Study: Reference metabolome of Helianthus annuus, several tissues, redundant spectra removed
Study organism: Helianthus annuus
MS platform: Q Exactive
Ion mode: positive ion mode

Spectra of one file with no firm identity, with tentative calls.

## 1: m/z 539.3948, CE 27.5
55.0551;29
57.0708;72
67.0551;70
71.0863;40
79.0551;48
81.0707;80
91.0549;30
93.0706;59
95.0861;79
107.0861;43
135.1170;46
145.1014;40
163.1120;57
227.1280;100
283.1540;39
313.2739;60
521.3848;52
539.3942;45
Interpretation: Ion formula probably C31H55O7+.
Fragment ions: 539.3942 precursor; 521.3848 C31H53O6+ (loss of H2O); 313.2739 C19H37O3+; 283.1540 C15H23O5+; 227.1280 C12H19O4+; 163.1120 C11H15O+; 145.1014 C11H13+; 135.1170 C10H15+; 107.0861 C8H11+; 95.0861 C7H11+; 93.0706 C7H9+; 91.0549 C7H7+; 81.0707 C6H9+; 79.0551 C6H7+; 71.0863 C5H11+; 67.0551 C5H7+; 57.0708 C4H9+; 55.0551 C4H7+

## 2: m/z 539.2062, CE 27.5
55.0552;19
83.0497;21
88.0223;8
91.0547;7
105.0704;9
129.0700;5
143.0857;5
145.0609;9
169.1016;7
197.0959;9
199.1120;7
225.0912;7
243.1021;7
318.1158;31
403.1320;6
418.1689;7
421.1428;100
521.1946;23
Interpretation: Low-mass fragments fit 169.1016 C13H13+, 145.0609 C5H9N2O3+, 143.0857 C11H11+, 129.0700 C10H9+, 105.0704 C8H9+, 91.0547 C7H7+, 83.0497 C5H7O+. Ranked ion formulas (unconfirmed): C25H35N2O9S+ (score 0.25, explains 83%). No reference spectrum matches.

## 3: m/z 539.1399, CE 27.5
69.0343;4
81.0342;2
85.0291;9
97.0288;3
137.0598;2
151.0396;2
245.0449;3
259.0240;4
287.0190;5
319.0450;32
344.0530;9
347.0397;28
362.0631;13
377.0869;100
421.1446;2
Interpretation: Likely formula C24H26O14 ([M+H]+, ion C24H27O14+). Class: Flavonoids. (p = 0.96).
Chance of each structure for C24H26O14 [M+H]+: Isolimocitrol 3-glucoside, COc1ccc(-c2oc3c(OC)c(O)c(OC)c(O)c3c(=O)c2OC2OC(CO)C(O)C(O)C2O)cc1O, p=9%; COc1cc(-c2oc3c(OC)c(O)c(OC)c(O)c3c(=O)c2OC2OC(CO)C(O)C(O)C2O)ccc1O, p=7%; something else, p=84%
Fragment ions: 377.0869 C18H17O9+ (loss of C6H10O5); 347.0397 C16H11O9+ (loss of C8H16O5); 319.0450 C15H11O8+; 259.0240 C13H7O6+; 85.0291 C4H5O2+; 69.0343 C4H5O+

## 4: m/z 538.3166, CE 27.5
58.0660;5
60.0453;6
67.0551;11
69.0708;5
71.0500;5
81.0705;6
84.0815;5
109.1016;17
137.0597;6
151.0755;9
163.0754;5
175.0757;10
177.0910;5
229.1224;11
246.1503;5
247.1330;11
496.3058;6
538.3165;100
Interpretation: Low-mass fragments fit 109.1016 C8H13+, 84.0815 C5H10N+, 81.0705 C6H9+. Formula: undetermined. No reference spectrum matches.

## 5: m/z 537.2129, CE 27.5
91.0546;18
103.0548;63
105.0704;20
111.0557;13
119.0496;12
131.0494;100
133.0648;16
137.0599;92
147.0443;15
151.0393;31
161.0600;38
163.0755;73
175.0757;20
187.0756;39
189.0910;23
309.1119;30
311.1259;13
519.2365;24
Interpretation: Ion formula probably C30H33O9+. (p = 0.83).
Fragment ions: 189.0910 C12H13O2+; 187.0756 C12H11O2+; 175.0757 C11H11O2+; 163.0755 C10H11O2+; 161.0600 C10H9O2+; 151.0393 C8H7O3+; 147.0443 C9H7O2+; 137.0599 C8H9O2+; 133.0648 C9H9O+; 131.0494 C9H7O+; 119.0496 C8H7O+; 105.0704 C8H9+; 103.0548 C8H7+; 91.0546 C7H7+

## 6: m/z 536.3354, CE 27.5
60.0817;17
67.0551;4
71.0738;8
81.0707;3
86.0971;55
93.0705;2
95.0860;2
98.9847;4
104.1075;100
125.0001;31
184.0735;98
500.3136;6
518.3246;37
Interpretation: Tentatively the lipid LPC 18:2;O (C26H50NO8P, [M+H]+). (p = 0.94).
Fragment ions: 518.3246 C26H49NO7P+ (loss of H2O); 500.3136 C26H47NO6P+ (loss of 2 H2O); 184.0735 C5H15NO4P+; 125.0001 C2H6O4P+; 104.1075 C5H14NO+; 98.9847 H4O4P+; 86.0971 C5H12N+; 60.0817 C3H10N+

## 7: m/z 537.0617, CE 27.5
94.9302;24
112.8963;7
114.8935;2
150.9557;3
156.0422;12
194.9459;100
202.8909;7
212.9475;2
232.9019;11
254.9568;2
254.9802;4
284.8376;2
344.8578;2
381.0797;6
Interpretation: Likely inorganic or metal-containing ion. (p = 0.65)

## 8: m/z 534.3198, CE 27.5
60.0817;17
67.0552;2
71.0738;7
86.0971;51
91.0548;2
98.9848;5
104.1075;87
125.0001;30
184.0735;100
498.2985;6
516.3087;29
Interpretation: Probably PC 18:2, C26H48NO8P, as [M+H]+. (p = 0.76).
Fragment ions: 516.3087 C26H47NO7P+ (loss of H2O); 498.2985 C26H45NO6P+ (loss of 2 H2O); 184.0735 C5H15NO4P+; 125.0001 C2H6O4P+; 104.1075 C5H14NO+; 98.9848 H4O4P+; 86.0971 C5H12N+; 60.0817 C3H10N+

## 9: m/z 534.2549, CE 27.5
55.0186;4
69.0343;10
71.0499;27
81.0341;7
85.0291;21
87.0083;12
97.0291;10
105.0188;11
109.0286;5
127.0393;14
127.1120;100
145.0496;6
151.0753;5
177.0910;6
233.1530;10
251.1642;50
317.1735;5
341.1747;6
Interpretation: Ion formula probably C24H40NO12+. (p = 0.82).
Fragment ions: 341.1747 C21H25O4+ (loss of C3H15NO8); 251.1642 C15H23O3+; 177.0910 C11H13O2+; 151.0753 C9H11O2+; 145.0496 C6H9O4+; 127.1120 C8H15O+; 127.0393 C6H7O3+; 109.0286 C6H5O2+; 105.0188 C3H5O4+; 97.0291 C5H5O2+; 87.0083 C3H3O3+; 85.0291 C4H5O2+; 81.0341 C5H5O+; 71.0499 C4H7O+; 69.0343 C4H5O+; 55.0186 C3H3O+

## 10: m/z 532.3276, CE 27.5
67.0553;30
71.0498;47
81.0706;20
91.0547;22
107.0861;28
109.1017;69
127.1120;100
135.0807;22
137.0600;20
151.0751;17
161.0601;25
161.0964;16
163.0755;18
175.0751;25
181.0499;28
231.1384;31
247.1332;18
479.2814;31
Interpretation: Ion formula probably C30H46NO7+. (p = 0.59).
Fragment ions: 479.2814 C30H39O5+ (loss of 2 H2O + NH3); 247.1332 C15H19O3+; 231.1384 C15H19O2+; 181.0499 C9H9O4+; 175.0751 C11H11O2+; 163.0755 C10H11O2+; 161.0964 C11H13O+; 161.0601 C10H9O2+; 151.0751 C9H11O2+; 137.0600 C8H9O2+; 135.0807 C9H11O+; 127.1120 C8H15O+; 109.1017 C8H13+; 107.0861 C8H11+; 91.0547 C7H7+; 81.0706 C6H9+; 71.0498 C4H7O+; 67.0553 C5H7+

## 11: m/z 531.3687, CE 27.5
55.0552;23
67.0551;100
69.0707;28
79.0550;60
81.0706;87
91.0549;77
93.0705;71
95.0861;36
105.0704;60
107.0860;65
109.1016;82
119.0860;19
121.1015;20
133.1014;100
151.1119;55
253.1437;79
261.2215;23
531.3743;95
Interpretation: Low-mass fragments fit 151.1119 C10H15O+, 133.1014 C10H13+, 121.1015 C9H13+, 119.0860 C9H11+, 109.1016 C8H13+, 107.0860 C8H11+, 105.0704 C8H9+, 95.0861 C7H11+, 93.0705 C7H9+, 91.0549 C7H7+, 81.0706 C6H9+, 79.0550 C6H7+. Formula: undetermined. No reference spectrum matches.

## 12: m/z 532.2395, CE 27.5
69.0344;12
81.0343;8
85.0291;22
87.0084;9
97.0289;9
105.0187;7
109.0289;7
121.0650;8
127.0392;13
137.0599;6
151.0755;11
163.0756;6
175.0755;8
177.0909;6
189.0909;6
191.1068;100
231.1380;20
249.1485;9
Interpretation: Likely formula C24H34O12 ([M+NH4]+, ion C24H38NO12+). (p = 0.80).
Fragment ions: 249.1485 C15H21O3+; 231.1380 C15H19O2+; 191.1068 C12H15O2+; 189.0909 C12H13O2+; 177.0909 C11H13O2+; 175.0755 C11H11O2+; 163.0756 C10H11O2+; 151.0755 C9H11O2+; 137.0599 C8H9O2+; 127.0392 C6H7O3+; 121.0650 C8H9O+; 109.0289 C6H5O2+; 105.0187 C3H5O4+; 97.0289 C5H5O2+; 87.0084 C3H3O3+; 85.0291 C4H5O2+; 81.0343 C5H5O+; 69.0344 C4H5O+

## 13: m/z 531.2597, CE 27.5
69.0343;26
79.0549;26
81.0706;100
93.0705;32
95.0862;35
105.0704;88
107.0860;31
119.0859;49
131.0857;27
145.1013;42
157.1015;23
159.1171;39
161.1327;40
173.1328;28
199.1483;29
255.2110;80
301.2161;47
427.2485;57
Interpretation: Ion formula probably C29H39O9+. (p = 0.78).
Fragment ions: 427.2485 C26H35O5+ (loss of C3H4O4); 255.2110 C19H27+; 199.1483 C15H19+; 173.1328 C13H17+; 161.1327 C12H17+; 159.1171 C12H15+; 157.1015 C12H13+; 145.1013 C11H13+; 131.0857 C10H11+; 119.0859 C9H11+; 107.0860 C8H11+; 105.0704 C8H9+; 95.0862 C7H11+; 93.0705 C7H9+; 81.0706 C6H9+; 79.0549 C6H7+; 69.0343 C4H5O+

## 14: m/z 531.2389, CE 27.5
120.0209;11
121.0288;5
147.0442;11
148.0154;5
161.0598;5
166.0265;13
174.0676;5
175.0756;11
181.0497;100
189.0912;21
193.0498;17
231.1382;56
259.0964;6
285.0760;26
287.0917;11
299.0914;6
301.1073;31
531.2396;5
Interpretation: Ranked ion formulas (unconfirmed): C32H35O7+ (score 0.48, explains 94%). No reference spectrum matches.

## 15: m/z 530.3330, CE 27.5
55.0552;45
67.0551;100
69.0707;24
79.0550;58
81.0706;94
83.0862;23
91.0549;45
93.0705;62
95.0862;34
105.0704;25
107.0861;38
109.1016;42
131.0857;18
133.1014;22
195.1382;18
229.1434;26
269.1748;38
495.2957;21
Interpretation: Likely formula C27H44O9 ([M+NH4]+, ion C27H48NO9+). (p = 0.81).
Fragment ions: 495.2957 C27H43O8+ (loss of H2O + NH3); 269.1748 C15H25O4+; 229.1434 C12H21O4+; 195.1382 C12H19O2+; 133.1014 C10H13+; 131.0857 C10H11+; 109.1016 C8H13+; 107.0861 C8H11+; 105.0704 C8H9+; 95.0862 C7H11+; 93.0705 C7H9+; 91.0549 C7H7+; 83.0862 C6H11+; 81.0706 C6H9+; 79.0550 C6H7+; 69.0707 C5H9+; 67.0551 C5H7+; 55.0552 C4H7+

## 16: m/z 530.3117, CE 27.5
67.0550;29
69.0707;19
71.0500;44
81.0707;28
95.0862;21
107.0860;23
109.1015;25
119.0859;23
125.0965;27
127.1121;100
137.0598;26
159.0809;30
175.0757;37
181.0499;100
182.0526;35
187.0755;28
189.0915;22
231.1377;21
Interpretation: Ion formula probably C30H44NO7+. (p = 0.59).
Fragment ions: 231.1377 C15H19O2+; 189.0915 C12H13O2+; 187.0755 C12H11O2+; 181.0499 C9H9O4+; 175.0757 C11H11O2+; 159.0809 C11H11O+; 137.0598 C8H9O2+; 127.1121 C8H15O+; 125.0965 C8H13O+; 119.0859 C9H11+; 109.1015 C8H13+; 107.0860 C8H11+; 95.0862 C7H11+; 81.0707 C6H9+; 71.0500 C4H7O+; 69.0707 C5H9+; 67.0550 C5H7+

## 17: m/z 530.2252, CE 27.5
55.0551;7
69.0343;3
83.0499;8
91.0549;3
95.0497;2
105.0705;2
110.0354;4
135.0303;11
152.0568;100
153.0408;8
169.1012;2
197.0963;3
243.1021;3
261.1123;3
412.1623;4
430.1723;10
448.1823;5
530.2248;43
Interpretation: Low-mass fragments fit 135.0303 C5H3N4O+, 83.0499 C5H7O+. Ranked ion formulas (unconfirmed): C25H32N5O8+ (score 0.11, explains 86%). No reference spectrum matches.

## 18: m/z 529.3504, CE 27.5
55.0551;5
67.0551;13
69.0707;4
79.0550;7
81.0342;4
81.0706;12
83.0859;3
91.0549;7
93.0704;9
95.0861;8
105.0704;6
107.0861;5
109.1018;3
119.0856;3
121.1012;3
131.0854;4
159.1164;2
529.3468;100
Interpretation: Low-mass fragments fit 131.0854 C10H11+, 121.1012 C9H13+, 119.0856 C9H11+, 109.1018 C8H13+, 107.0861 C8H11+, 105.0704 C8H9+, 95.0861 C7H11+, 93.0704 C7H9+, 91.0549 C7H7+, 83.0859 C6H11+, 81.0706 C6H9+, 81.0342 C5H5O+. Formula: undetermined. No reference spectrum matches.

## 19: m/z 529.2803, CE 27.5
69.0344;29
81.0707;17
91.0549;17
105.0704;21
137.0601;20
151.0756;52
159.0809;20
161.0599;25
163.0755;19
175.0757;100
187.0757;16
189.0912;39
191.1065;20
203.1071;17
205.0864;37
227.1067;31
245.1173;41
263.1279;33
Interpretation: Ion formula probably C30H41O8+. (p = 0.89).
Fragment ions: 263.1279 C15H19O4+; 245.1173 C15H17O3+; 227.1067 C15H15O2+; 205.0864 C12H13O3+; 203.1071 C13H15O2+; 191.1065 C12H15O2+; 189.0912 C12H13O2+; 187.0757 C12H11O2+; 175.0757 C11H11O2+; 163.0755 C10H11O2+; 161.0599 C10H9O2+; 159.0809 C11H11O+; 151.0756 C9H11O2+; 137.0601 C8H9O2+; 105.0704 C8H9+; 91.0549 C7H7+; 81.0707 C6H9+; 69.0344 C4H5O+

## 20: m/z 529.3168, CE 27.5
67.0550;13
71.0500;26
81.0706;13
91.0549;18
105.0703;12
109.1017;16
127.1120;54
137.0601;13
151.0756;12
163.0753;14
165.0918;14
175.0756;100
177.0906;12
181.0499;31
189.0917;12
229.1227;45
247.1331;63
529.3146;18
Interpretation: Ion formula probably C31H45O7+. (p = 0.57).
Fragment ions: 529.3146 precursor; 247.1331 C15H19O3+; 229.1227 C15H17O2+; 189.0917 C12H13O2+; 181.0499 C9H9O4+; 177.0906 C11H13O2+; 175.0756 C11H11O2+; 165.0918 C10H13O2+; 163.0753 C10H11O2+; 151.0756 C9H11O2+; 137.0601 C8H9O2+; 127.1120 C8H15O+; 109.1017 C8H13+; 105.0703 C8H9+; 91.0549 C7H7+; 81.0706 C6H9+; 71.0500 C4H7O+; 67.0550 C5H7+

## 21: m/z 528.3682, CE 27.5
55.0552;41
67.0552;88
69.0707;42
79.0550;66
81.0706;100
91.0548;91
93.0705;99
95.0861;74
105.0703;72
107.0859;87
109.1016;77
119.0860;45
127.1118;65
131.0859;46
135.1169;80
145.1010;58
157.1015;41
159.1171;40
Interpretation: Low-mass fragments fit 159.1171 C12H15+, 157.1015 C12H13+, 135.1169 C10H15+, 131.0859 C10H11+, 127.1118 C8H15O+, 119.0860 C9H11+, 109.1016 C8H13+, 107.0859 C8H11+, 105.0703 C8H9+, 95.0861 C7H11+, 93.0705 C7H9+, 91.0548 C7H7+, 81.0706 C6H9+, 79.0550 C6H7+. Formula: undetermined. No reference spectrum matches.

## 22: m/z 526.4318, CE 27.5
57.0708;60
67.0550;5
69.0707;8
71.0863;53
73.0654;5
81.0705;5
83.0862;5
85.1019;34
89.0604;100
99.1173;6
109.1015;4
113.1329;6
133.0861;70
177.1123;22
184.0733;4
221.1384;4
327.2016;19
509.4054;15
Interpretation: [M+NH4]+ of C27H56O8; a weak lead is CCCCCCCCCCCCCOCCOCCOCCOCCOCCOCCOCCO or something close to it. (p = 0.68).
Chance of each structure for C27H56O8 [M+NH4]+: CCCCCCCCCCCCCOCCOCCOCCOCCOCCOCCOCCO, p=68%; CC(C)CCCCCCCCCCOCCOCCOCCOCCOCCOCCOCCO, p=4%; something else, p=28%
Fragment ions: 509.4054 C27H57O8+ (loss of NH3); 327.2016 C14H31O8+ (loss of C13H29N); 113.1329 C8H17+; 109.1015 C8H13+; 99.1173 C7H15+; 85.1019 C6H13+; 83.0862 C6H11+; 81.0705 C6H9+; 73.0654 C4H9O+; 71.0863 C5H11+; 69.0707 C5H9+; 67.0550 C5H7+; 57.0708 C4H9+

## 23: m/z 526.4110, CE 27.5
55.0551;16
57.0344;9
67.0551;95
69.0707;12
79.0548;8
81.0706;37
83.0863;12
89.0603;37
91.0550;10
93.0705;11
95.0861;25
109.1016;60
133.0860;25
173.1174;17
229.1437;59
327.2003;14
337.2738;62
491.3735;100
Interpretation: Ion formula probably C30H56NO6+.
Fragment ions: 491.3735 C30H51O5+ (loss of H2O + NH3); 337.2738 C21H37O3+ (loss of C9H19NO3); 229.1437 C12H21O4+; 173.1174 C9H17O3+; 109.1016 C8H13+; 95.0861 C7H11+; 93.0705 C7H9+; 91.0550 C7H7+; 83.0863 C6H11+; 81.0706 C6H9+; 79.0548 C6H7+; 69.0707 C5H9+; 67.0551 C5H7+; 57.0344 C3H5O+; 55.0551 C4H7+

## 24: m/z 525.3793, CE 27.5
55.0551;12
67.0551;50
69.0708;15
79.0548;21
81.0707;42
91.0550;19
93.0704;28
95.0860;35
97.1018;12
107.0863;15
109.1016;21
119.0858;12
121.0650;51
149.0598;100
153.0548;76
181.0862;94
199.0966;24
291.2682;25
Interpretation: Low-mass fragments fit 153.0548 C8H9O3+, 121.0650 C8H9O+, 119.0858 C9H11+, 109.1016 C8H13+, 107.0863 C8H11+, 97.1018 C7H13+, 95.0860 C7H11+, 93.0704 C7H9+, 91.0550 C7H7+, 79.0548 C6H7+. Formula: undetermined. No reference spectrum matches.

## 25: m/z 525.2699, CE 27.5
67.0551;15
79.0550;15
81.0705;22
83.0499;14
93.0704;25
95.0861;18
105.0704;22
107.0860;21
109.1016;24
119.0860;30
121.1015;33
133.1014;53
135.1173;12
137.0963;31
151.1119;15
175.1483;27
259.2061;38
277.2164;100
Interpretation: Ion formula probably C27H41O10+. (p = 0.81).
Fragment ions: 277.2164 C18H29O2+; 259.2061 C18H27O+; 175.1483 C13H19+; 151.1119 C10H15O+; 137.0963 C9H13O+; 135.1173 C10H15+; 133.1014 C10H13+; 121.1015 C9H13+; 119.0860 C9H11+; 109.1016 C8H13+; 107.0860 C8H11+; 105.0704 C8H9+; 95.0861 C7H11+; 93.0704 C7H9+; 83.0499 C5H7O+; 81.0705 C6H9+; 79.0550 C6H7+; 67.0551 C5H7+
